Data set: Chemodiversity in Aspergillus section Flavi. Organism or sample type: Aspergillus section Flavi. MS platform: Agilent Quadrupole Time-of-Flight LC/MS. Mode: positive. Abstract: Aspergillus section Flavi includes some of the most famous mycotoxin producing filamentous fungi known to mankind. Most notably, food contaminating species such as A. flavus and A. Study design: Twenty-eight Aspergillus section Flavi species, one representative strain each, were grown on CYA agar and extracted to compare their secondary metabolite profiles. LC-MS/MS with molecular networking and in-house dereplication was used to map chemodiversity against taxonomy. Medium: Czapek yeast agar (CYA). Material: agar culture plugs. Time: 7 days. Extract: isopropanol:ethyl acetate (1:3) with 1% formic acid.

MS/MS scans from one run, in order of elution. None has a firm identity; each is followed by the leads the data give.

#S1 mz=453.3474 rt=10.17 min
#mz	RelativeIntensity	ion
67.054	43	C5H7+
69.068	6
79.054	4
81.070	36	C6H9+
93.069	7	C7H9+
95.085	37	C7H11+
107.085	3
109.101	7	C8H13+
121.101	5	C9H13+
135.115	3
175.123	100	C11H15N2+
-> Ion formula probably C29H45N2O2+. This scan alone may not settle the call.

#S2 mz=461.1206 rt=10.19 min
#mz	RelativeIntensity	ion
57.069	10	C4H9+
182.093	5
367.078	4
412.821	5
415.079	100	C22H16NaO7+
415.413	6
416.373	4
429.095	5	C23H18NaO7+
461.120	22	C24H22NaO8+ precursor
-> Tentatively Kotanin, COc1cc(C)c2c(OC)cc(=O)oc2c1-c1c(OC)cc(C)c2c(OC)cc(=O)oc12 or a related isomer (C24H22O8, [M+Na]+).
Candidates for C24H22O8 [M+Na]+, with the chance of each: Kotanin, COc1cc(C)c2c(OC)cc(=O)oc2c1-c1c(OC)cc(C)c2c(OC)cc(=O)oc12 45% | not listed 55%

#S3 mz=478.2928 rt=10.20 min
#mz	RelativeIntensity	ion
44.049	35	C2H6N+
55.054	73	C4H7+
57.033	35	C3H5O+
57.069	15	C4H9+
67.054	76	C5H7+
69.070	63	C5H9+
79.054	30	C6H7+
81.070	100	C6H9+
83.085	40	C6H11+
91.054	15	C7H7+
93.069	19	C7H9+
95.085	85	C7H11+
97.101	12	C7H13+
105.069	10	C8H9+
107.085	13	C8H11+
109.101	27	C8H13+
119.085	11	C9H11+
121.101	11	C9H13+
123.117	11	C9H15+
133.101	14	C10H13+
147.116	11	C11H15+
306.279	8	C20H36NO+
-> Ion C23H45NO7P+, likely [M+H]+ of C23H44NO7P; structure open. Likely class: Glycerophospholipids.

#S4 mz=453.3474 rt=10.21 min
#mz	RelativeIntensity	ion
137.133	3
173.133	5	C13H17+
175.122	95	C11H15N2+
279.231	26	C18H31O2+
453.348	100	C29H45N2O2+ precursor
-> Ion formula probably C29H45N2O2+.

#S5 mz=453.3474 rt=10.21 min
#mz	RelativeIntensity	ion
67.054	6	C5H7+
81.069	14	C6H9+
95.085	11	C7H11+
109.100	6
123.080	3
137.132	6	C10H17+
173.132	6	C13H17+
175.122	100	C11H15N2+
261.219	3
279.231	21	C18H31O2+
-> Ion formula probably C29H45N2O2+.

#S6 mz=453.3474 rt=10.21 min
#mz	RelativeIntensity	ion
67.053	38	C5H7+
69.069	8	C5H9+
79.054	5	C6H7+
81.069	31	C6H9+
93.069	5	C7H9+
95.085	34	C7H11+
107.085	4	C8H11+
109.101	7	C8H13+
119.090	3
123.115	5
175.122	100	C11H15N2+
-> Ion formula probably C29H45N2O2+. This scan alone may not settle the call.

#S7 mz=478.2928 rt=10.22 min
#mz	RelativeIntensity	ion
43.054	9	C3H7+
44.049	36	C2H6N+
55.054	64	C4H7+
57.033	36	C3H5O+
57.070	15	C4H9+
67.054	75	C5H7+
69.070	62	C5H9+
79.054	17	C6H7+
81.070	100	C6H9+
83.086	38	C6H11+
91.054	14	C7H7+
93.070	13	C7H9+
95.085	83	C7H11+
97.101	27	C7H13+
105.070	12	C8H9+
107.086	15	C8H11+
109.101	40	C8H13+
119.085	14	C9H11+
121.101	8	C9H13+
123.116	10	C9H15+
133.101	7	C10H13+
337.274	9	C21H37O3+
-> Ion C23H45NO7P+, likely [M+H]+ of C23H44NO7P; structure open. Likely class: Glycerophospholipids.

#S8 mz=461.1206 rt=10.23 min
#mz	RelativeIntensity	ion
43.053	11	C3H7+
146.060	4
221.037	5
400.055	11
402.111	15
412.657	7
415.079	100	C22H16NaO7+
415.187	3
-> [M+Na]+ of C24H22O8; best candidate, uncertain: Kotanin, COc1cc(C)c2c(OC)cc(=O)oc2c1-c1c(OC)cc(C)c2c(OC)cc(=O)oc12.
Candidates for C24H22O8 [M+Na]+, with the chance of each: Kotanin, COc1cc(C)c2c(OC)cc(=O)oc2c1-c1c(OC)cc(C)c2c(OC)cc(=O)oc12 51% | not listed 49%

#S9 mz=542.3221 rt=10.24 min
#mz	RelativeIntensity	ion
86.096	27	C5H12N+
146.981	47	C2H5NaO4P+
337.274	25	C21H37O3+
359.255	9	C21H36NaO3+
483.248	100	C23H41NaO7P+
542.322	96	C26H50NNaO7P+ precursor
-> Ion C26H50NNaO7P+, likely [M+Na]+ of C26H50NO7P; structure open. Likely class: Glycerophospholipids.

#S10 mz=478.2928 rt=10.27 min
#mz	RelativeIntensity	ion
44.049	32	C2H6N+
55.054	44	C4H7+
57.033	64	C3H5O+
57.070	11	C4H9+
67.054	56	C5H7+
69.069	66	C5H9+
81.070	91	C6H9+
83.085	31	C6H11+
91.054	16	C7H7+
93.070	19	C7H9+
95.085	100	C7H11+
97.100	26	C7H13+
98.983	10
107.086	22	C8H11+
109.100	28	C8H13+
119.086	18	C9H11+
121.100	21
123.115	10
133.102	16	C10H13+
135.116	12	C10H15+
147.116	10	C11H15+
337.269	11
-> Ion C23H45NO7P+, likely [M+H]+ of C23H44NO7P; structure open.

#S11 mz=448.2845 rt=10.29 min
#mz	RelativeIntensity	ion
43.017	23	C2H3O+
81.070	28	C6H9+
93.070	23	C7H9+
95.085	33	C7H11+
106.065	26	C7H8N+
107.085	27	C8H11+
130.066	21	C9H8N+
143.086	26
158.098	23
161.134	29
169.101	25	C13H13+
183.117	35	C14H15+
194.097	100	C14H12N+
196.112	32	C14H14N+
208.114	24
219.104	24	C16H13N+•
220.113	38
222.128	42	C16H16N+
234.127	30	C17H16N+
236.146	22
248.143	22	C18H18N+
402.280	21
-> Composition C29H38NO3+; not identified further. This scan alone may not settle the call.

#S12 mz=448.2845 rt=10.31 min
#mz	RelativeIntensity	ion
69.069	24
79.054	25	C6H7+
81.069	27	C6H9+
93.070	58	C7H9+
105.070	27	C8H9+
106.064	69	C7H8N+
119.085	43	C9H11+
121.100	27
129.070	41	C10H9+
130.065	75	C9H8N+
131.086	25	C10H11+
133.102	35	C10H13+
144.080	88	C10H10N+
159.116	30	C12H15+
194.097	68	C14H12N+
196.113	41	C14H14N+
197.133	33	C15H17+
207.105	67
218.096	29	C16H12N+
220.112	40	C16H14N+
222.128	100	C16H16N+
258.129	28
-> Composition C29H38NO3+; not identified further. This scan alone may not settle the call.

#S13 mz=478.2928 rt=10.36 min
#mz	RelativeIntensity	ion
43.053	3
44.049	100	C2H6N+
55.054	9	C4H7+
57.033	8	C3H5O+
62.060	12	C2H8NO+
67.054	16	C5H7+
69.069	7	C5H9+
79.054	4	C6H7+
81.070	19	C6H9+
83.084	6
93.070	19	C7H9+
95.085	14	C7H11+
98.983	7
107.086	14	C8H11+
109.100	7	C8H13+
121.102	4
126.090	3
133.101	9	C10H13+
177.166	3
245.231	5
306.280	5	C20H36NO+
-> Ion C23H45NO7P+, likely [M+H]+ of C23H44NO7P; structure open.

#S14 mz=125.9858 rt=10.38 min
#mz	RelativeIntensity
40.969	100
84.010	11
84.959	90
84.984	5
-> Reads as inorganic or metal-containing ion.

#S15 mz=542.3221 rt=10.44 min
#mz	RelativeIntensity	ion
67.054	3
71.085	3
81.069	9	C6H9+
83.086	6	C6H11+
86.096	34	C5H12N+
93.069	4	C7H9+
95.085	4
104.107	100	C5H14NO+
105.108	4
107.086	4	C8H11+
109.100	9	C8H13+
123.118	4
146.981	50	C2H5NaO4P+
337.274	18	C21H37O3+
439.219	5
483.246	11	C23H41NaO7P+
-> Ion C26H50NNaO7P+, likely [M+Na]+ of C26H50NO7P; structure open. Likely class: Glycerophospholipids.

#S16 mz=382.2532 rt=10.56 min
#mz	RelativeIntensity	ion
69.069	13	C5H9+
81.069	36	C6H9+
93.070	69	C7H9+
95.085	30	C7H11+
107.085	25	C8H11+
119.084	14
121.100	13	C9H13+
194.096	100	C14H12N+
205.089	16	C15H11N+•
208.111	18	C15H14N+
218.096	13	C16H12N+
219.104	14	C16H13N+•
220.112	50	C16H14N+
231.103	32	C17H13N+•
232.111	23	C17H14N+
243.102	17
244.111	17	C18H14N+
245.120	24	C18H15N+•
246.128	19
258.128	25	C19H16N+
260.143	14	C19H18N+
298.158	12	C22H20N+
-> Ion formula probably C28H32N+. Another ion of the same compound would help confirm this.

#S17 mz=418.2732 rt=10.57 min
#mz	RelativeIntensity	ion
95.085	9	C7H11+
137.131	7	C10H17+
149.131	18	C11H17+
163.148	18	C12H19+
179.997	10
187.146	8
194.096	23	C14H12N+
196.112	15	C14H14N+
208.111	32	C15H14N+
220.112	74	C16H14N+
234.128	9	C17H16N+
244.113	19
246.127	18	C18H16N+
248.140	7
258.129	23
260.145	32
312.174	7
317.172	11
367.227	8
382.251	51	C28H32N+
400.259	17
418.274	100	C28H36NO2+ precursor
-> Likely Aflavazole, Cc1cc2[nH]c3ccccc3c2c2c1CCC13C(O)CCC(C)C1(C)C(O)CC(C)C23 (C28H35NO2, [M+H]+).
Candidates for C28H35NO2 [M+H]+, with the chance of each: Aflavazole, Cc1cc2[nH]c3ccccc3c2c2c1CCC13C(O)CCC(C)C1(C)C(O)CC(C)C23 71% | not listed 29%

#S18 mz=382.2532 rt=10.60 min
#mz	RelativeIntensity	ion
69.069	9	C5H9+
81.070	13	C6H9+
93.069	9	C7H9+
107.085	21	C8H11+
121.099	7
135.116	29	C10H15+
149.132	19	C11H17+
163.146	9
194.096	100	C14H12N+
208.112	13	C15H14N+
220.112	49	C16H14N+
232.110	9
244.112	11	C18H14N+
246.128	24	C18H16N+
248.142	14	C18H18N+
258.128	38	C19H16N+
260.143	39	C19H18N+
272.145	8
286.158	11	C21H20N+
300.173	8	C22H22N+
326.190	14	C24H24N+
382.254	72	C28H32N+ precursor
-> Ion C28H32N+, likely [M+H-2H2O]+ of C28H35NO2; structure open.
Candidates for C28H35NO2 [M+H-2H2O]+, with the chance of each: Aflavazole, Cc1cc2[nH]c3ccccc3c2c2c1CCC13C(O)CCC(C)C1(C)C(O)CC(C)C23 22% | not listed 78%

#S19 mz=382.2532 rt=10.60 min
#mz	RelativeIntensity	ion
55.054	14	C4H7+
81.070	30	C6H9+
91.054	21	C7H7+
93.069	20	C7H9+
95.085	28	C7H11+
105.068	16
107.085	21	C8H11+
159.117	13	C12H15+
194.096	100	C14H12N+
205.089	32	C15H11N+•
220.113	40
231.103	28	C17H13N+•
232.109	19
234.126	17
242.096	13	C18H12N+
243.103	21	C18H13N+•
244.111	24	C18H14N+
245.119	24	C18H15N+•
246.127	47	C18H16N+
256.113	13
260.144	23	C19H18N+
271.135	13	C20H17N+•
-> Ion formula probably C28H32N+. Another ion of the same compound would help confirm this.

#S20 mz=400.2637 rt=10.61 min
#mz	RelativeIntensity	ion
55.054	6	C4H7+
81.070	5	C6H9+
83.086	5	C6H11+
93.070	8	C7H9+
95.086	10	C7H11+
107.086	27	C8H11+
109.100	6	C8H13+
121.101	11	C9H13+
194.097	100	C14H12N+
205.089	23	C15H11N+•
208.112	14	C15H14N+
219.104	8
220.112	98	C16H14N+
231.104	6
232.113	6
234.128	8
243.103	8
244.112	8	C18H14N+
246.128	8	C18H16N+
258.128	9	C19H16N+
260.144	15
272.144	5
-> Ion C28H34NO+, likely [M+H]+ of C28H33NO; structure open.

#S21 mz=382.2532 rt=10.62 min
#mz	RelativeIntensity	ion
55.054	26	C4H7+
67.054	15	C5H7+
69.068	28
77.039	13	C6H5+
81.070	11	C6H9+
91.055	10	C7H7+
93.071	30	C7H9+
107.086	23	C8H11+
121.102	14
145.099	9
194.096	100	C14H12N+
205.087	23
217.088	15	C16H11N+•
218.097	10	C16H12N+
220.112	22	C16H14N+
231.104	38	C17H13N+•
232.111	12	C17H14N+
244.112	10	C18H14N+
246.125	12
260.143	10	C19H18N+
269.120	23	C20H15N+•
270.132	12
-> Ion formula probably C28H32N+. Another ion of the same compound would help confirm this.

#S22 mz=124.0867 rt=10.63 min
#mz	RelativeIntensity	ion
41.026	15
41.987	7
42.033	100	C2H4N+
83.060	14	C4H7N2+
-> Likely 3,3'-Iminobispropanenitrile, N#CCCNCCC#N (C6H9N3, [M+H]+). Likely class: Organonitrogen compounds.
Candidates for C6H9N3 [M+H]+, with the chance of each: 3,3'-Iminobispropanenitrile, N#CCCNCCC#N 72% | 2,5-dimethylpyrimidin-4-amine, Cc1ncc(C)c(N)n1 13% | not listed 15%
